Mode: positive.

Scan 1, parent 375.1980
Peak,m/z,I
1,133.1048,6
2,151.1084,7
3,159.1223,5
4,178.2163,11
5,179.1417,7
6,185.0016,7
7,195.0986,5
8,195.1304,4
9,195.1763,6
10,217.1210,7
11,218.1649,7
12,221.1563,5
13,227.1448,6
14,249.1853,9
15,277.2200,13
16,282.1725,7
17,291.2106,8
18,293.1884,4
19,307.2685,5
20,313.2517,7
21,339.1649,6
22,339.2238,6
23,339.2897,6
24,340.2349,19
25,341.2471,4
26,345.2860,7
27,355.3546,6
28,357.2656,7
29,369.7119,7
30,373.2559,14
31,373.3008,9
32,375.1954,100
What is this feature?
Mass differences fit HCl to 339.2238, H3PO4 to 277.2200. No confident formula. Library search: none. RT 9.9 min.

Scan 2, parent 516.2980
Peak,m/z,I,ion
1,126.0240,33,
2,133.1035,18,C7H17S+
3,147.0766,18,
4,181.1018,14,C14H13+
5,185.1321,17,C14H17+
6,187.1084,17,
7,194.0551,15,
8,197.0815,81,C10H13O4+
9,198.0899,19,C13H12NO+
10,218.1541,23,C14H20NO+
11,219.1034,18,
12,223.1557,21,
13,227.1414,19,C16H19O+
14,235.1470,14,C18H19+
15,249.1865,14,
16,253.1955,17,
17,299.1662,14,C16H27O3S+
18,318.2359,16,
19,319.2324,23,
20,328.3184,14,C20H42NO2+ loss of C6H4O5S
21,337.2547,55,
22,339.2524,14,C20H35O4+ loss of C6H11NO3S
23,347.1991,17,
24,355.2691,16,C21H39O2S+ loss of C5H7NO5
25,361.2900,18,C24H41S+ loss of C2H5NO7
26,385.2473,17,
27,405.3070,23,
28,462.2678,100,C26H40NO4S+ loss of 3 H2O
29,463.2788,68,
30,464.2581,22,
31,480.2849,72,
32,495.3304,19,
33,498.2986,40,
34,513.3531,88,
35,514.3197,25,
36,514.3597,39,
Best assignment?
Ion formula probably C26H46NO7S+. Class: Steroids and steroid derivatives. Confidence 0.82. RT 10.0 min.
Structure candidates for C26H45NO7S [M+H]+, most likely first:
  CC(CCC(=O)NCCS(=O)(=O)O)C1CCC2C3(O)CCC4CC(O)CCC4(C)C3CC(O)C12C, p=0.04
  CC(CCC(=O)NCCS(=O)(=O)O)C1CCC2C3CC(O)C4CC(O)CCC4(C)C3CC(O)C12C, p=0.04
  taurohyocholic acid, CC(CCC(=O)NCCS(=O)(=O)O)C1CCC2C3C(O)C(O)C4CC(O)CCC4(C)C3CCC12C, p=0.04
  not listed, p=0.88

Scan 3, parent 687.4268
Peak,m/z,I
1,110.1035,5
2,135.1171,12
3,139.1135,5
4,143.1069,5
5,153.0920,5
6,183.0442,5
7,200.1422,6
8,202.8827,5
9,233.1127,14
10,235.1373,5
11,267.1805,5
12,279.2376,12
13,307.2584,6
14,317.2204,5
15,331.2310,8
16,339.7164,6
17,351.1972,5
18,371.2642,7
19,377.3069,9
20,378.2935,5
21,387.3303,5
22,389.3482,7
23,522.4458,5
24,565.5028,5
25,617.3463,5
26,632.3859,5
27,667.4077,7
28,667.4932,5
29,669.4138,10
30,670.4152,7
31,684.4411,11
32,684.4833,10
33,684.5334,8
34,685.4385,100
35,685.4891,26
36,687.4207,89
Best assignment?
Mass differences fit H2O to 669.4138. Fragments with one fitting formula: 135.1171 C10H15+. No confident formula. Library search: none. RT 10.8 min.

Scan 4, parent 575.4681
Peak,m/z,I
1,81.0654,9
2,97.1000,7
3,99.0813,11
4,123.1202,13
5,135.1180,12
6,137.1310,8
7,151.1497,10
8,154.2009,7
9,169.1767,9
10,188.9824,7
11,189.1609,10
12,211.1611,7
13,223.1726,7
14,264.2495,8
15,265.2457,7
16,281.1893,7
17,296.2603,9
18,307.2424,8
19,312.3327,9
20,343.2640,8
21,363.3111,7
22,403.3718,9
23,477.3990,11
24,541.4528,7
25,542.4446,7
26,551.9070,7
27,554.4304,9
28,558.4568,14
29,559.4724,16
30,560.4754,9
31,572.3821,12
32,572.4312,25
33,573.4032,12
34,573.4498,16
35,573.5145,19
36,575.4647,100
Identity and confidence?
Fragments with one fitting formula: 151.1497 C11H19+, 135.1180 C10H15+, 97.1000 C7H13+. No confident formula. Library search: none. RT 12.2 min.

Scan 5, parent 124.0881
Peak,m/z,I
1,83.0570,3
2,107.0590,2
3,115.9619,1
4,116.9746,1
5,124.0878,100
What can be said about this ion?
Composition C6H10N3+; not identified further. This scan alone may not settle the call. RT 12.2 min.

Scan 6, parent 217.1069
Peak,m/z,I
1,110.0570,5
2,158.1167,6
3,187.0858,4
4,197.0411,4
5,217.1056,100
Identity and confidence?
Likely inorganic or metal-containing ion. This scan alone may not settle the call. Confidence 0.66. RT 12.6 min.

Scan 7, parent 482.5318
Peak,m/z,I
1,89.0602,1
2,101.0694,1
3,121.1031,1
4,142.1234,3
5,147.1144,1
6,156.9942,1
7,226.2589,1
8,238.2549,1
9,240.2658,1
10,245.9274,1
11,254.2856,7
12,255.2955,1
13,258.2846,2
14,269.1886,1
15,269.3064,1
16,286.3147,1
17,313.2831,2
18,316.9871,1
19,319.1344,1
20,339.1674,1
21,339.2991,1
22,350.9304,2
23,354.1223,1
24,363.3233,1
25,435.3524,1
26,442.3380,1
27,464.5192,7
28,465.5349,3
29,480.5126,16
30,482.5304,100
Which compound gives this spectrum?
Mass differences fit H2O to 464.5192. Formula candidates: C32H68NO+ (43% of fragment height). Top candidate: [M+H]+ of C32H67NO. Under C32H68NO+: peaks explained: 464.5192 C32H66N+, 254.2856 C17H36N+, 240.2658 C16H34N+, 238.2549 C16H32N+. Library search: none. RT 12.9 min.

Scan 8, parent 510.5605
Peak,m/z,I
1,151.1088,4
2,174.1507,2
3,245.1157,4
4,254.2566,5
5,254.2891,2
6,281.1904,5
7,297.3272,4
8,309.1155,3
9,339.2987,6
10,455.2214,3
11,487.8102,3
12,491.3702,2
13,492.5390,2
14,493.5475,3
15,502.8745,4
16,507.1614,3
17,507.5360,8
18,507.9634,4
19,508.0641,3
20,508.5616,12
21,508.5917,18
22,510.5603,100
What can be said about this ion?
Ion formula probably C34H72NO+. This scan alone may not settle the call. RT 13.7 min.

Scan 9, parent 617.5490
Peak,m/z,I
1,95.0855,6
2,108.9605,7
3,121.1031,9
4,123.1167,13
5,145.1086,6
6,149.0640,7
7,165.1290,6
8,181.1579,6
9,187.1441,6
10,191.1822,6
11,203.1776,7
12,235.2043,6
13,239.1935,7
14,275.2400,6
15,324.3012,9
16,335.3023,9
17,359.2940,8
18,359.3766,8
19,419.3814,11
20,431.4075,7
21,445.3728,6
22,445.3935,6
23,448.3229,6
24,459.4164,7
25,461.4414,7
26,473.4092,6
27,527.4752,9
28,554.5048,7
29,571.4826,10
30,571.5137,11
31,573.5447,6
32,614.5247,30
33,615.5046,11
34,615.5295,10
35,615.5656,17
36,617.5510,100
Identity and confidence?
Ion formula probably C40H73O4+. The call may need more than this one scan. RT 14.1 min.

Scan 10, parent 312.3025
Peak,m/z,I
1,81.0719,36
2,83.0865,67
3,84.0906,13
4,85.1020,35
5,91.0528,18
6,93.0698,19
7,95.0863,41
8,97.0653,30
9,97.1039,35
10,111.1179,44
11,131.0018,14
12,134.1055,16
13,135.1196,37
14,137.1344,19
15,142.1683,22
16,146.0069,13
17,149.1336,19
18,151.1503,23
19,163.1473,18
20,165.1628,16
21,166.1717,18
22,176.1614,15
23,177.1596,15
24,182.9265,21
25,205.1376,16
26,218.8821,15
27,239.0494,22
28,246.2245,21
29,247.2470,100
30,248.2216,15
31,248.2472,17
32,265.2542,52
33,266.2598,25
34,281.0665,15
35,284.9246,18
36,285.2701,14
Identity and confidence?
Fragments with one fitting formula: 111.1179 C8H15+, 95.0863 C7H11+, 85.1020 C6H13+, 83.0865 C6H11+. No confident formula. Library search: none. RT 15.0 min.

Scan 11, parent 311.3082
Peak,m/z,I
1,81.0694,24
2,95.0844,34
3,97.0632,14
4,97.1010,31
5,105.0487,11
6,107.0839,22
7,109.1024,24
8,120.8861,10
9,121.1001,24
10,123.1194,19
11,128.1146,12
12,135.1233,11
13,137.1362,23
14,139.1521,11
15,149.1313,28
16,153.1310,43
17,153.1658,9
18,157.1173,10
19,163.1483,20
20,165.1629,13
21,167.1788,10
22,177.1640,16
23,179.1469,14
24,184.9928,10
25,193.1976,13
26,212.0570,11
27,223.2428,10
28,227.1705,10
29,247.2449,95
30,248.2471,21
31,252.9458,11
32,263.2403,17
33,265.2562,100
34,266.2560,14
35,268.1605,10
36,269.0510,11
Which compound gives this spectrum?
Fragments with one fitting formula: 167.1788 C12H23+, 109.1024 C8H13+, 97.1010 C7H13+. No confident formula. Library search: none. RT 15.0 min.

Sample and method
Sample origin: Mus musculus
Acquired on: maXis
Preparation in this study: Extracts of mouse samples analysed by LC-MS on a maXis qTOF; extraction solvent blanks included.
Sample: model: MUP-uPA; genotype: Cd8a knockout
Project: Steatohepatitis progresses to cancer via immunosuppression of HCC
